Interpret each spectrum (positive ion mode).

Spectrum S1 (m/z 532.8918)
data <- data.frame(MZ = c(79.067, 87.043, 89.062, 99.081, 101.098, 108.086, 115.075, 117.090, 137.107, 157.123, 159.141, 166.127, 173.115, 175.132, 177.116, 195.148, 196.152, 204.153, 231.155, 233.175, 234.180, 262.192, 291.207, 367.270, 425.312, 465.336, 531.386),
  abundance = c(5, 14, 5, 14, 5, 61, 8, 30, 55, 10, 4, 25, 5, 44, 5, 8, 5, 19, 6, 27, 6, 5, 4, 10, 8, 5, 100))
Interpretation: By mass alone: 157.123 C9H17O2+, 137.107 C8H13N2+, 99.081 C6H11O+, 87.043 C4H7O2+. tR 6.9 min.

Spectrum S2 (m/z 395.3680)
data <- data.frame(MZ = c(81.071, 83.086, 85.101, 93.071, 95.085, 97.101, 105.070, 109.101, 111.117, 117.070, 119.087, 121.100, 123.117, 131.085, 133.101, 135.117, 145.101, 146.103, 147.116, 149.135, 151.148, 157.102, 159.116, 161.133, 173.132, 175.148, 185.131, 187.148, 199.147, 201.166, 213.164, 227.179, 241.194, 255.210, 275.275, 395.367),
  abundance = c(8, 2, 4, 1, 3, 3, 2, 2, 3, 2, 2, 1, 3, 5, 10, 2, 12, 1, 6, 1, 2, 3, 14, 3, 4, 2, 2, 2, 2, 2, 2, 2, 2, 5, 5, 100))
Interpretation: Best ion formula, uncertain: C29H47+. Likely class: Steroids and steroid derivatives. (p = 0.88). tR 6.9 min.
Chance of each structure: Ikshusterol, CCC(CCC(C)C1CCC2C3C(O)C=C4CC(O)CCC4(C)C3CCC12C)C(C)C as [M+H-2H2O]+: 19% | Stigmast-4-ene-3,6-diol, CCC(CCC(C)C1CCC2C3CC(O)C4=CC(O)CCC4(C)C3CCC12C)C(C)C as [M+H-2H2O]+: 4% | CCC(CCC(C)C1CCC2C3C=CC4=CC=CCC4(C)C3CCC12C)C(C)C as [M+H]+: 4% | something else: 73%
Peak formulas, by exact mass: 395.367: precursor | 255.210: C19H27+ | 241.194: C18H25+ | 227.179: C17H23+ | 213.164: C16H21+ | 187.148: C14H19+ | 185.131: C14H17+ | 175.148: C13H19+ | 173.132: C13H17+ | 161.133: C12H17+ | 159.116: C12H15+ | 157.102: C12H13+ | 151.148: C11H19+ | 147.116: C11H15+ | 145.101: C11H13+ | 135.117: C10H15+ | 131.085: C10H11+ | 123.117: C9H15+ | 121.100: C9H13+ | 117.070: C9H9+ | 111.117: C8H15+ | 109.101: C8H13+ | 105.070: C8H9+ | 97.101: C7H13+ | 95.085: C7H11+ | 93.071: C7H9+ | 85.101: C6H13+ | 83.086: C6H11+ | 81.071: C6H9+

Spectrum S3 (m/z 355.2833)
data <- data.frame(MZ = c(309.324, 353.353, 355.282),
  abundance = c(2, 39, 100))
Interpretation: Best ion formula, uncertain: C21H39O4+. This scan alone may not settle the call. tR 6.7 min.

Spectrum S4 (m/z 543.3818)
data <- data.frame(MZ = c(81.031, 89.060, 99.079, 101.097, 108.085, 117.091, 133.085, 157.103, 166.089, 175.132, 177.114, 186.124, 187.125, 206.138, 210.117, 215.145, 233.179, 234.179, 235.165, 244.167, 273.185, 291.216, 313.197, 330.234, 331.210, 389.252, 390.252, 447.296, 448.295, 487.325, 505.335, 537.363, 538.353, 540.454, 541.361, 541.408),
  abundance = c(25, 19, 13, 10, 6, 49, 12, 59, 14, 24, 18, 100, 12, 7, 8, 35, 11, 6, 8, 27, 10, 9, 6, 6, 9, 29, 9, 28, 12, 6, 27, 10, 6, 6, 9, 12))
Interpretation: By mass alone: 117.091 C6H13O2+, 89.060 C4H9O2+. Often a marker: 89.060 (polyethylene glycol unit); isomers are possible. tR 6.9 min.

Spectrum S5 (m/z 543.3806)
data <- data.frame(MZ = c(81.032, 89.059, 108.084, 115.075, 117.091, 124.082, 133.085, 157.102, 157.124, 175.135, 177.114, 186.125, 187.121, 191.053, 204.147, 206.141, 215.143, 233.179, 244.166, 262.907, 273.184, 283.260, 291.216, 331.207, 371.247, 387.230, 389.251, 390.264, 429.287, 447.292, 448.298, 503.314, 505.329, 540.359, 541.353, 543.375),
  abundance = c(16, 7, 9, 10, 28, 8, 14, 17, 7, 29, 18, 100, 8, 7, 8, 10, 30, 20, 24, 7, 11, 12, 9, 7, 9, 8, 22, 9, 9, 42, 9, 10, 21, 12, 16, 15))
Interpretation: By mass alone: 157.102 C12H13+, 117.091 C6H13O2+, 89.059 C4H9O2+. tR 6.8 min.

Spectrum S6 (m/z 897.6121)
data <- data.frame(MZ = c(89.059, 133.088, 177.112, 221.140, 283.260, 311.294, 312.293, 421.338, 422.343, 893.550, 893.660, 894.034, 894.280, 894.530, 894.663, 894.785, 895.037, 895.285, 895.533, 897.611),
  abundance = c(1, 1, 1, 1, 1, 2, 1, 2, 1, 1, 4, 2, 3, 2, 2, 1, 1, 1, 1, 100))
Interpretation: Best ion formula, uncertain: C44H90NaO16+. This ion alone may not settle the call. tR 6.9 min.

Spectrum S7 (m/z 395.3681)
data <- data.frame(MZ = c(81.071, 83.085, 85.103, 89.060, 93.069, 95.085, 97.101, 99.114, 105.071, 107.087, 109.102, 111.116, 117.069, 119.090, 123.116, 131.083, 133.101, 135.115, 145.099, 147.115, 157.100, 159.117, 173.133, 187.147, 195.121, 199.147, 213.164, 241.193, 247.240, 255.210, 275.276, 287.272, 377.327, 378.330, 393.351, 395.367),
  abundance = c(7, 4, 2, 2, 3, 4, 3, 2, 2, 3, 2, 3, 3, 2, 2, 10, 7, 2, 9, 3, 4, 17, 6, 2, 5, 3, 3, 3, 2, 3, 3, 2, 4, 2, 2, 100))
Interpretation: Best ion formula, uncertain: C29H47+. Likely class: Steroids and steroid derivatives. (p = 0.88). tR 6.8 min.
Chance of each structure: Ikshusterol, CCC(CCC(C)C1CCC2C3C(O)C=C4CC(O)CCC4(C)C3CCC12C)C(C)C as [M+H-2H2O]+: 19% | Stigmast-4-ene-3,6-diol, CCC(CCC(C)C1CCC2C3CC(O)C4=CC(O)CCC4(C)C3CCC12C)C(C)C as [M+H-2H2O]+: 4% | CCC(CCC(C)C1CCC2C3C=CC4=CC=CCC4(C)C3CCC12C)C(C)C as [M+H]+: 4% | something else: 73%
Peak formulas, by exact mass: 395.367: precursor | 287.272: C21H35+ | 255.210: C19H27+ | 247.240: C18H31+ | 213.164: C16H21+ | 199.147: C15H19+ | 187.147: C14H19+ | 173.133: C13H17+ | 159.117: C12H15+ | 123.116: C9H15+ | 117.069: C9H9+ | 111.116: C8H15+ | 105.071: C8H9+ | 97.101: C7H13+ | 95.085: C7H11+ | 93.069: C7H9+ | 83.085: C6H11+ | 81.071: C6H9+

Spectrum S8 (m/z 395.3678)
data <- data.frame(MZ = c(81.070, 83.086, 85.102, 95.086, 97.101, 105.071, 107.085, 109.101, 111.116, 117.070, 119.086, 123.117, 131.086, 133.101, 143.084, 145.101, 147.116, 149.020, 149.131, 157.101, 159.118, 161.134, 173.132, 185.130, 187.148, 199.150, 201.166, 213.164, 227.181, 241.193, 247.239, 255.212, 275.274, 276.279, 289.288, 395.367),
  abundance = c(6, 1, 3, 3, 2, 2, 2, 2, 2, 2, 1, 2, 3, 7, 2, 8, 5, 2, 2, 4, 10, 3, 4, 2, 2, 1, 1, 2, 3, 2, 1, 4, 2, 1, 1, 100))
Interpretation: Best ion formula, uncertain: C29H47+. (p = 0.88). tR 6.9 min.
Chance of each structure: Ikshusterol, CCC(CCC(C)C1CCC2C3C(O)C=C4CC(O)CCC4(C)C3CCC12C)C(C)C as [M+H-2H2O]+: 19% | Stigmast-4-ene-3,6-diol, CCC(CCC(C)C1CCC2C3CC(O)C4=CC(O)CCC4(C)C3CCC12C)C(C)C as [M+H-2H2O]+: 4% | CCC(CCC(C)C1CCC2C3C=CC4=CC=CCC4(C)C3CCC12C)C(C)C as [M+H]+: 4% | something else: 73%
Peak formulas, by exact mass: 395.367: precursor | 289.288: C21H37+ | 275.274: C20H35+ | 255.212: C19H27+ | 241.193: C18H25+ | 213.164: C16H21+ | 187.148: C14H19+ | 173.132: C13H17+ | 159.118: C12H15+ | 157.101: C12H13+ | 147.116: C11H15+ | 145.101: C11H13+ | 131.086: C10H11+ | 123.117: C9H15+ | 119.086: C9H11+ | 117.070: C9H9+ | 111.116: C8H15+ | 109.101: C8H13+ | 107.085: C8H11+ | 97.101: C7H13+ | 95.086: C7H11+ | 85.102: C6H13+ | 83.086: C6H11+ | 81.070: C6H9+

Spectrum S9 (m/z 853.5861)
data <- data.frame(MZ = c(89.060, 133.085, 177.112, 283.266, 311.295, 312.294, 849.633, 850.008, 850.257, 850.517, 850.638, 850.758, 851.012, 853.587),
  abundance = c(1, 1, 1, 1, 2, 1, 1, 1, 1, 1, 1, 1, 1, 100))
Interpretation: Best ion formula, uncertain: C42H86NaO15+. This ion alone may not settle the call. tR 6.9 min.

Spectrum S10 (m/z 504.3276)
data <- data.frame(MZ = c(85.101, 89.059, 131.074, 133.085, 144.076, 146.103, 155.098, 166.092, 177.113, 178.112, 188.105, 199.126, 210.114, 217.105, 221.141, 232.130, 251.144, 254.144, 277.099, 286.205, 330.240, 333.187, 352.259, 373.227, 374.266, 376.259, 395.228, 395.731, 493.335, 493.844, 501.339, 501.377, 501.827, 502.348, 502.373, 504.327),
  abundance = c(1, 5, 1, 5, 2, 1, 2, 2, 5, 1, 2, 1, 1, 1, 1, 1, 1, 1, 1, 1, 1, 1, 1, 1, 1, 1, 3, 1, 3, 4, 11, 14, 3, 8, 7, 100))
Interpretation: By mass alone: 144.076 C5H10N3O2+, 89.059 C4H9O2+, 85.101 C6H13+. Often a marker: 89.059 (polyethylene glycol unit); isomers are possible. tR 6.9 min.

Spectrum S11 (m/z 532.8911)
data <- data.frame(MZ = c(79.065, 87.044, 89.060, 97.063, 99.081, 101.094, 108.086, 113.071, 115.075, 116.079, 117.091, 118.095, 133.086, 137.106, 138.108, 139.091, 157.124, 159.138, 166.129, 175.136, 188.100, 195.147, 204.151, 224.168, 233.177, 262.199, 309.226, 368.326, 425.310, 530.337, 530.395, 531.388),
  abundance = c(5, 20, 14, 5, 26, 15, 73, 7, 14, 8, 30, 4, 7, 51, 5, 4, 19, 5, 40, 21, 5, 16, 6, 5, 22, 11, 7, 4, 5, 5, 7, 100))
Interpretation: By mass alone: 137.106 C8H13N2+, 113.071 C5H9N2O+, 99.081 C6H11O+, 89.060 C4H9O2+, 87.044 C4H7O2+. tR 6.9 min.

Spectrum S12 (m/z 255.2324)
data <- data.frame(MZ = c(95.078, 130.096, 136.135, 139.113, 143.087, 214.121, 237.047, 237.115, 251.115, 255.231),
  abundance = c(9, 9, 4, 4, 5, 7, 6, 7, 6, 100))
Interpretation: Best ion formula, uncertain: C16H31O2+. tR 6.8 min.

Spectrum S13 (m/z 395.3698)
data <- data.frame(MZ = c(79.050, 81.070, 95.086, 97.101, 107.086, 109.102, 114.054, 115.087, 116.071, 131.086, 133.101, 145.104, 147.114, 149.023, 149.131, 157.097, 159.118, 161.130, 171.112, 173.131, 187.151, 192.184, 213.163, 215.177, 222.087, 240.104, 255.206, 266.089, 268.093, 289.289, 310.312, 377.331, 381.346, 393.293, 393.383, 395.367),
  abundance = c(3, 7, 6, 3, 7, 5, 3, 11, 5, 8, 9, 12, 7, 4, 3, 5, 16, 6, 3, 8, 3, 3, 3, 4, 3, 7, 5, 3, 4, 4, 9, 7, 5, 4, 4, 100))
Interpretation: Best ion formula, uncertain: C29H47+. This scan alone may not settle the call. tR 6.9 min.

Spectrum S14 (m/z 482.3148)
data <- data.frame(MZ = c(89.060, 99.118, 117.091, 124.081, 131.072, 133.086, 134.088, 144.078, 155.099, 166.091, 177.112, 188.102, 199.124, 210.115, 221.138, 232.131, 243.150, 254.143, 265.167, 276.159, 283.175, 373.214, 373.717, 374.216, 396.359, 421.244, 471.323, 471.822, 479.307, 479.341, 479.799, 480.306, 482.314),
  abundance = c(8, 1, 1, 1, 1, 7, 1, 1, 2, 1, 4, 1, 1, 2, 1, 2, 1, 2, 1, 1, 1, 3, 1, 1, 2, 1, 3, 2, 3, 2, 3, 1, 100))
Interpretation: By mass alone: 117.091 C6H13O2+, 89.060 C4H9O2+. Often a marker: 89.060 (polyethylene glycol unit); isomers are possible. tR 6.9 min.

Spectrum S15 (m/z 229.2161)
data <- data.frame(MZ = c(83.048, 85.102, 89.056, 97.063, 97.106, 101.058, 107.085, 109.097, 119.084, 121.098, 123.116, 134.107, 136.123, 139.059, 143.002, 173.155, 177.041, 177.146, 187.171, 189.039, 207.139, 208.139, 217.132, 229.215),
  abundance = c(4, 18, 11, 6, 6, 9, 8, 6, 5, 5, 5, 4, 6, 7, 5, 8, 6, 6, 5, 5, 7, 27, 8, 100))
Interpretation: C14H29O2+; most likely C14H28O2 as [M+H]+. No structure assigned. tR 6.8 min.

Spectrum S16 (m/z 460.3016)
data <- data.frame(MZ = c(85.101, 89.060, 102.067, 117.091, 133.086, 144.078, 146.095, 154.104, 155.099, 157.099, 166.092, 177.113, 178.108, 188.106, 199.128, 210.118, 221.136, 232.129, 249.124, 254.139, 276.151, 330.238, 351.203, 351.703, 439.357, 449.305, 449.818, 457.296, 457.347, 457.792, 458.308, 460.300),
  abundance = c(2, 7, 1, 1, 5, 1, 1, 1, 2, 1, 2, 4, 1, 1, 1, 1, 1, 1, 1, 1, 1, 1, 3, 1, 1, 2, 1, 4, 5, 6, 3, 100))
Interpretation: By mass alone: 89.060 C4H9O2+, 85.101 C6H13+. Often a marker: 89.060 (polyethylene glycol unit); isomers are possible. tR 6.9 min.
